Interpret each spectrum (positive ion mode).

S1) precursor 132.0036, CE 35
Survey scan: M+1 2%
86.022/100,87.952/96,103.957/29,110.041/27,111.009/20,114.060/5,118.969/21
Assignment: Likely inorganic or metal-containing ion. A better scan would help confirm this. Confidence 0.78. Eluted at 3419 s.

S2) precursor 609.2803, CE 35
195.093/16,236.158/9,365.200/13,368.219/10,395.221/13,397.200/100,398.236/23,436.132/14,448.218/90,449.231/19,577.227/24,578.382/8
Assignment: Tentatively Reserpine, COC(=O)C1C2CC3c4[nH]c5cc(OC)ccc5c4CCN3CC2CC(OC(=O)c2cc(OC)c(OC)c(OC)c2)C1OC (C33H40N2O9, [M+H]+). A better scan would help confirm this. Confidence 0.52. Eluted at 3421 s.
Candidates for C33H40N2O9 [M+H]+, with the chance of each: Reserpine, COC(=O)C1C2CC3c4[nH]c5cc(OC)ccc5c4CCN3CC2CC(OC(=O)c2cc(OC)c(OC)c(OC)c2)C1OC: 0.52; Methoserpidine, COC(=O)C1C2CC3c4[nH]c5ccc(OC)cc5c4CCN3CC2CC(OC(=O)c2cc(OC)c(OC)c(OC)c2)C1OC: 0.13; other: 0.35

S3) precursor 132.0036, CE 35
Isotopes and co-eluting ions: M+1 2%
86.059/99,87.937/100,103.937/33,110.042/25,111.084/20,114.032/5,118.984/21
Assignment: Likely inorganic or metal-containing ion. A better scan would help confirm this. Confidence 0.77. Eluted at 3421 s.

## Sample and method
Organism listed for the study: Cucurbita maxima
MS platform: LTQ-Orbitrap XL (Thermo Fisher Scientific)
Sample: treatment: raw; tissue: fruit; isolate: KDRI2022_SE67_CM0001; organism: Cucurbita maxima
Dataset: LC-MS analysis of boiled squash
Accession: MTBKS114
